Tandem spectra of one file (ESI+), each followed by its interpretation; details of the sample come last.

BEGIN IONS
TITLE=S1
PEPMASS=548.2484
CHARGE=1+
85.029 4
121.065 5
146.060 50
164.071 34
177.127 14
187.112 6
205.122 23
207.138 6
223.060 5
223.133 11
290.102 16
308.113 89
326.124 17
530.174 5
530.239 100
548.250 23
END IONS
Tentative composition C28H38NO10+. RT = 4.6 min.
Annotated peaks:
  m/z 548.250 C28H38NO10+ (precursor)
  m/z 530.239 C28H36NO9+
  m/z 326.124 C15H20NO7+
  m/z 308.113 C15H18NO6+
  m/z 290.102 C15H16NO5+
  m/z 223.133 C13H19O3+
  m/z 223.060 C11H11O5+
  m/z 207.138 C13H19O2+
  m/z 205.122 C13H17O2+
  m/z 187.112 C13H15O+
  m/z 177.127 C12H17O+
  m/z 164.071 C9H10NO2+
  m/z 146.060 C9H8NO+
  m/z 121.065 C8H9O+
  m/z 85.029 C4H5O2+

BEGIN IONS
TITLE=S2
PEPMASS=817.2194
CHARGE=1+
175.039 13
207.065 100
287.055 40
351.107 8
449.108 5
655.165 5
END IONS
Tentatively COc1cc(C=CC(=O)OCC2OC(Oc3cc(O)c4c(=O)c(OC5OC(CO)C(O)C(O)C5O)c(-c5ccc(O)cc5)oc4c3)C(O)C(O)C2O)cc(OC)c1O or a related isomer (C38H40O20, [M+H]+). Class: Flavonoids. RT = 4.6 min.
Annotated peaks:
  m/z 655.165 C32H31O15+
  m/z 449.108 C21H21O11+
  m/z 351.107 C17H19O8+
  m/z 287.055 C15H11O6+
  m/z 207.065 C11H11O4+
  m/z 175.039 C10H7O3+
Candidates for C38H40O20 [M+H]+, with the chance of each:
  COc1cc(C=CC(=O)OCC2OC(Oc3cc(O)c4c(=O)c(OC5OC(CO)C(O)C(O)C5O)c(-c5ccc(O)cc5)oc4c3)C(O)C(O)C2O)cc(OC)c1O 0.24
  COc1cc(C=CC(=O)OCC2OC(Oc3ccc(-c4oc5cc(O)cc(O)c5c(=O)c4OC4OC(CO)C(O)C(O)C4O)cc3)C(O)C(O)C2O)cc(OC)c1O 0.13
  COc1cc(C=CC(=O)OC2C(COC3OC(CO)C(O)C(O)C3O)OC(Oc3cc4c(O)cc(=O)cc-4oc3-c3ccc(O)c(O)c3)C(O)C2O)cc(OC)c1O 0.10
  COc1cc(C=CC(=O)OCC2OC(Oc3c(-c4ccc(O)cc4)oc4cc(OC5OC(CO)C(O)C(O)C5O)cc(O)c4c3=O)C(O)C(O)C2O)cc(OC)c1O 0.09
  COc1cc(C=CC(=O)OC2C(Oc3c(-c4ccc(OC5OC(CO)C(O)C(O)C5O)cc4)oc4cc(O)cc(O)c4c3=O)OC(CO)C(O)C2O)cc(OC)c1O 0.05
  something else 0.39

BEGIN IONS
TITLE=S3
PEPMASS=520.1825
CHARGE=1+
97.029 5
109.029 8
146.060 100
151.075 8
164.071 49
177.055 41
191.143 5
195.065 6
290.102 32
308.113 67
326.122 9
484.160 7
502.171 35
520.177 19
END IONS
Likely formula C25H29NO11 ([M+H]+, ion C25H30NO11+). RT = 4.9 min.
Annotated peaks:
  m/z 520.177 C25H30NO11+ (precursor)
  m/z 502.171 C25H28NO10+
  m/z 484.160 C25H26NO9+
  m/z 326.122 C15H20NO7+
  m/z 308.113 C15H18NO6+
  m/z 290.102 C15H16NO5+
  m/z 195.065 C10H11O4+
  m/z 191.143 C13H19O+
  m/z 177.055 C10H9O3+
  m/z 164.071 C9H10NO2+
  m/z 151.075 C9H11O2+
  m/z 146.060 C9H8NO+
  m/z 109.029 C6H5O2+
  m/z 97.029 C5H5O2+

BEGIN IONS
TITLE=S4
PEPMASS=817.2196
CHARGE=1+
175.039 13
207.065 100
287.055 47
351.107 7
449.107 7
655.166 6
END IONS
Tentatively COc1cc(C=CC(=O)OCC2OC(Oc3cc(O)c4c(=O)c(OC5OC(CO)C(O)C(O)C5O)c(-c5ccc(O)cc5)oc4c3)C(O)C(O)C2O)cc(OC)c1O or a related isomer (C38H40O20, [M+H]+). Class: Flavonoids. RT = 5.0 min.
Annotated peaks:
  m/z 655.166 C32H31O15+
  m/z 449.107 C21H21O11+
  m/z 351.107 C17H19O8+
  m/z 287.055 C15H11O6+
  m/z 207.065 C11H11O4+
  m/z 175.039 C10H7O3+
Candidates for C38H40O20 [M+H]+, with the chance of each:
  COc1cc(C=CC(=O)OCC2OC(Oc3cc(O)c4c(=O)c(OC5OC(CO)C(O)C(O)C5O)c(-c5ccc(O)cc5)oc4c3)C(O)C(O)C2O)cc(OC)c1O 0.24
  COc1cc(C=CC(=O)OCC2OC(Oc3ccc(-c4oc5cc(O)cc(O)c5c(=O)c4OC4OC(CO)C(O)C(O)C4O)cc3)C(O)C(O)C2O)cc(OC)c1O 0.13
  COc1cc(C=CC(=O)OC2C(COC3OC(CO)C(O)C(O)C3O)OC(Oc3cc4c(O)cc(=O)cc-4oc3-c3ccc(O)c(O)c3)C(O)C2O)cc(OC)c1O 0.10
  COc1cc(C=CC(=O)OCC2OC(Oc3c(-c4ccc(O)cc4)oc4cc(OC5OC(CO)C(O)C(O)C5O)cc(O)c4c3=O)C(O)C(O)C2O)cc(OC)c1O 0.09
  COc1cc(C=CC(=O)OC2C(Oc3c(-c4ccc(OC5OC(CO)C(O)C(O)C5O)cc4)oc4cc(O)cc(O)c4c3=O)OC(CO)C(O)C2O)cc(OC)c1O 0.05
  something else 0.39

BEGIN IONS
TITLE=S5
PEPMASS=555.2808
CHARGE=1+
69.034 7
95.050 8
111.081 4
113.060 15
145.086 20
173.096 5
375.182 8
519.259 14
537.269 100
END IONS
Formula candidates: C28H43O11+ (84% of fragment height); C29H39N4O7+ (88% of fragment height). If right, neutral C28H42O11, [M+H]+. Under C28H43O11+: main product ions: 537.269 C28H41O10+, 519.259 C28H39O9+, 375.182 C21H27O6+, 173.096 C12H13O+, 145.086 C7H13O3+, 113.060 C6H9O2+, 111.081 C7H11O+, 95.050 C6H7O+, 69.034 C4H5O+. Precursor loses H2O to 537.269, 2 H2O to 519.259. RT = 4.7 min

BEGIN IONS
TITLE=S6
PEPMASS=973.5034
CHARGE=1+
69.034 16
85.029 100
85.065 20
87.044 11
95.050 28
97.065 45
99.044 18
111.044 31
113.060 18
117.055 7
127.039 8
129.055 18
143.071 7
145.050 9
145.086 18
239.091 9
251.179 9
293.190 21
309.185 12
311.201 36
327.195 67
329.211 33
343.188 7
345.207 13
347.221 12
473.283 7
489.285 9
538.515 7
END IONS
Tentative composition C48H77O20+. RT = 4.8 min.
Annotated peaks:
  m/z 489.285 C28H41O7+
  m/z 473.283 C35H37O+
  m/z 347.221 C21H31O4+
  m/z 345.207 C21H29O4+
  m/z 329.211 C21H29O3+
  m/z 327.195 C21H27O3+
  m/z 311.201 C21H27O2+
  m/z 309.185 C21H25O2+
  m/z 293.190 C21H25O+
  m/z 251.179 C19H23+
  m/z 239.091 C12H15O5+
  m/z 145.086 C7H13O3+
  m/z 145.050 C6H9O4+
  m/z 143.071 C7H11O3+
  m/z 129.055 C6H9O3+
  m/z 127.039 C6H7O3+
  m/z 117.055 C5H9O3+
  m/z 113.060 C6H9O2+
  m/z 111.044 C6H7O2+
  m/z 99.044 C5H7O2+
  m/z 97.065 C6H9O+
  m/z 95.050 C6H7O+
  m/z 87.044 C4H7O2+
  m/z 85.065 C5H9O+
  m/z 85.029 C4H5O2+
  m/z 69.034 C4H5O+

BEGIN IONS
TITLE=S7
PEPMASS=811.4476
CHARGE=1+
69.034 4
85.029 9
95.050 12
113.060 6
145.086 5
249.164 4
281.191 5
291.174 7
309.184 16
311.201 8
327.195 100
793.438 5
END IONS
Likely formula C42H66O15 ([M+H]+, ion C42H67O15+). Class: Steroids and steroid derivatives. RT = 5.3 min.
Annotated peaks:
  m/z 793.438 C42H65O14+
  m/z 327.195 C21H27O3+
  m/z 311.201 C21H27O2+
  m/z 309.184 C21H25O2+
  m/z 291.174 C21H23O+
  m/z 281.191 C20H25O+
  m/z 249.164 C19H21+
  m/z 145.086 C7H13O3+
  m/z 113.060 C6H9O2+
  m/z 95.050 C6H7O+
  m/z 85.029 C4H5O2+
  m/z 69.034 C4H5O+

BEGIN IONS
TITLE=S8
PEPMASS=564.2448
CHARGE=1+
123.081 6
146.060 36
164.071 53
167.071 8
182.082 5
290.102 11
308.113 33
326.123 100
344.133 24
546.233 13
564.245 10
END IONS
Formula candidates: C28H38NO11+ (100% of fragment height). Under C28H38NO11+: peaks explained: 546.233 C28H36NO10+, 344.133 C15H22NO8+, 326.123 C15H20NO7+, 308.113 C15H18NO6+, 290.102 C15H16NO5+, 182.082 C9H12NO3+, 167.071 C9H11O3+, 164.071 C9H10NO2+, 146.060 C9H8NO+, 123.081 C8H11O+. Precursor loses H2O to 546.233. RT = 5.0 min

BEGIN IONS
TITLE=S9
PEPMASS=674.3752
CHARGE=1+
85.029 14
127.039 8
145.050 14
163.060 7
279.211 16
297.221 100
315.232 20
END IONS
Tentatively Carumbelloside I, CC(=O)C1CCC2(O)C3CC=C4CC(OC5OC(COC6OC(CO)C(O)C(O)C6O)C(O)C(O)C5O)CCC4(C)C3CCC12C or a related isomer (C33H52O13, [M+NH4]+). Class: Steroids and steroid derivatives. RT = 5.0 min.
Annotated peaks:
  m/z 315.232 C21H31O2+
  m/z 297.221 C21H29O+
  m/z 279.211 C21H27+
  m/z 163.060 C6H11O5+
  m/z 145.050 C6H9O4+
  m/z 127.039 C6H7O3+
  m/z 85.029 C4H5O2+
Candidates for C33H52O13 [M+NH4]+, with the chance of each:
  Carumbelloside I, CC(=O)C1CCC2(O)C3CC=C4CC(OC5OC(COC6OC(CO)C(O)C(O)C6O)C(O)C(O)C5O)CCC4(C)C3CCC12C 0.19
  CC(=O)C1CCC2(O)C3CC=C4CC(OC5OC(CO)C(OC6OC(CO)C(O)C(O)C6O)C(O)C5O)CCC4(C)C3CCC12C 0.16
  something else 0.65

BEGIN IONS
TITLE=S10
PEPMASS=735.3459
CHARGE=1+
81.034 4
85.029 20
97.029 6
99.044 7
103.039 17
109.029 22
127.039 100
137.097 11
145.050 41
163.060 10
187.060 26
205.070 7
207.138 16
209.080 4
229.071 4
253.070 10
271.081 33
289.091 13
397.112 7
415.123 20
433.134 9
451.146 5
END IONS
Formula candidates: C34H55O17+ (100% of fragment height). Fragments with one fitting formula: 137.097 C9H13O+, 127.039 C6H7O3+, 109.029 C6H5O2+, 103.039 C4H7O3+, 99.044 C5H7O2+, 97.029 C5H5O2+, 85.029 C4H5O2+. RT = 4.7 min

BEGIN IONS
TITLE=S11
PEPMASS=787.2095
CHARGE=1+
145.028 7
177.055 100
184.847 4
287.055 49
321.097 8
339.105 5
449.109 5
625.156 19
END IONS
Tentatively COc1cc(C=CC(=O)OCC2OC(Oc3c(-c4ccc(O)cc4)oc4cc(OC5OC(CO)C(O)C(O)C5O)cc(O)c4c3=O)C(O)C(O)C2O)ccc1O or a related isomer (C37H38O19, [M+H]+). Class: Flavonoids. RT = 4.8 min.
Annotated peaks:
  m/z 625.156 C31H29O14+
  m/z 449.109 C21H21O11+
  m/z 321.097 C16H17O7+
  m/z 287.055 C15H11O6+
  m/z 177.055 C10H9O3+
  m/z 145.028 C9H5O2+
Candidates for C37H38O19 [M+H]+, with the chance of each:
  COc1cc(C=CC(=O)OCC2OC(OC3C(Oc4c(-c5ccc(O)cc5)oc5cc(O)cc(O)c5c4=O)OC(CO)C(O)C3O)C(O)C(O)C2O)ccc1O 0.09
  COc1cc(C=CC(=O)OCC2OC(Oc3c(-c4ccc(O)cc4)oc4cc(OC5OC(CO)C(O)C(O)C5O)cc(O)c4c3=O)C(O)C(O)C2O)ccc1O 0.05
  COc1cc(C=CC(=O)OC2C(Oc3cc(O)c4c(=O)c(OC5OC(CO)C(O)C(O)C5O)c(-c5ccc(O)cc5)oc4c3)OC(CO)C(O)C2O)ccc1O 0.05
  Allivictoside F, COc1cc(C=CC(=O)OC2C(Oc3c(-c4ccc(O)cc4)oc4cc(OC5OC(CO)C(O)C(O)C5O)cc(O)c4c3=O)OC(CO)C(O)C2O)ccc1O 0.04
  something else 0.77

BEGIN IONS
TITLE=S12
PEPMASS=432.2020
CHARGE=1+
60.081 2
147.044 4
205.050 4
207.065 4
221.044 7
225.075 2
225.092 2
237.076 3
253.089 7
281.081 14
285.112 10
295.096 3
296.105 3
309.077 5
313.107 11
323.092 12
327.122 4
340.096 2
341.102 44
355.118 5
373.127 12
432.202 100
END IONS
Precursor loses C3H9N to 373.127. Fragments with one fitting formula: 60.081 C3H10N+. RT = 4.6 min

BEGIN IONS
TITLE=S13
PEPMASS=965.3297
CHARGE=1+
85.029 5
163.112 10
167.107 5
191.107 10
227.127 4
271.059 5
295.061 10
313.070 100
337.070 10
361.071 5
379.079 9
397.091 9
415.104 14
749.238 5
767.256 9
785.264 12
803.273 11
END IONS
Likely formula C45H56O23 ([M+H]+, ion C45H57O23+). Class: Flavonoids. RT = 5.0 min.
Annotated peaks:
  m/z 803.273 C39H47O18+
  m/z 785.264 C39H45O17+
  m/z 767.256 C39H43O16+
  m/z 749.238 C28H45O23+
  m/z 415.104 C21H19O9+
  m/z 397.091 C21H17O8+
  m/z 361.071 C21H13O6+
  m/z 337.070 C19H13O6+
  m/z 313.070 C17H13O6+
  m/z 295.061 C17H11O5+
  m/z 271.059 C15H11O5+
  m/z 191.107 C12H15O2+
  m/z 167.107 C10H15O2+
  m/z 163.112 C11H15O+
  m/z 85.029 C4H5O2+
Candidates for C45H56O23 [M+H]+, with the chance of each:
  Epimedin K, COc1ccc(-c2oc3c(CC=C(C)C)c(OC4OC(CO)C(O)C(O)C4O)cc(O)c3c(=O)c2OC2OC(C)C(OC(C)=O)C(OC3OC(COC(C)=O)C(O)C(O)C3OC(C)=O)C2O)cc1 0.20
  COc1ccc(-c2oc3c(CC=C(C)C)c(OC4OC(CO)C(O)C(O)C4O)cc(O)c3c(=O)c2OC2OC(C)C(OC(C)=O)C(O)C2OC2OC(COC(C)=O)C(O)C(OC(C)=O)C2O)cc1 0.10
  something else 0.70

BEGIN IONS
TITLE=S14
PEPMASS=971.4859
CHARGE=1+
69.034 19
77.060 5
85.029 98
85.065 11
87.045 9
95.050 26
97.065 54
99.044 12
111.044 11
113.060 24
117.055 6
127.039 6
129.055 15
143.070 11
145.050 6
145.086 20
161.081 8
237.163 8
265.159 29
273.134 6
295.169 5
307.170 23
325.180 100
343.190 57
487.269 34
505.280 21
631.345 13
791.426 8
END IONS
Likely formula C48H74O20 ([M+H]+, ion C48H75O20+). RT = 5.1 min.
Annotated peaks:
  m/z 631.345 C35H51O10+
  m/z 505.280 C28H41O8+
  m/z 487.269 C28H39O7+
  m/z 343.190 C21H27O4+
  m/z 325.180 C21H25O3+
  m/z 307.170 C21H23O2+
  m/z 295.169 C20H23O2+
  m/z 273.134 C13H21O6+
  m/z 265.159 C19H21O+
  m/z 237.163 C18H21+
  m/z 161.081 C7H13O4+
  m/z 145.086 C7H13O3+
  m/z 145.050 C6H9O4+
  m/z 143.070 C7H11O3+
  m/z 129.055 C6H9O3+
  m/z 127.039 C6H7O3+
  m/z 117.055 C5H9O3+
  m/z 113.060 C6H9O2+
  m/z 111.044 C6H7O2+
  m/z 99.044 C5H7O2+
  m/z 97.065 C6H9O+
  m/z 95.050 C6H7O+
  m/z 87.045 C4H7O2+
  m/z 85.065 C5H9O+
  m/z 85.029 C4H5O2+
  m/z 77.060 C3H9O2+
  m/z 69.034 C4H5O+

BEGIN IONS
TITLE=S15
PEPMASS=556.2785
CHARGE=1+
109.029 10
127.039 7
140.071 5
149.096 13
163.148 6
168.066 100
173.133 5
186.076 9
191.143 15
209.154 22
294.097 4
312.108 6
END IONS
Fragments with one fitting formula: 173.133 C13H17+, 163.148 C12H19+, 140.071 C7H10NO2+, 109.029 C6H5O2+. RT = 4.9 min

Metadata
Organism or sample type: Stapelia gigantea
Instrument: Orbitrap Fusion
Study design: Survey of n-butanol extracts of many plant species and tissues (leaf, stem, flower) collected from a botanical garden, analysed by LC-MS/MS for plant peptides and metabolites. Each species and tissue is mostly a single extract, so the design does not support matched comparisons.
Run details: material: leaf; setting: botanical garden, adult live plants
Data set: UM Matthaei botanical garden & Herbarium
Keywords: Plant peptides
Accession: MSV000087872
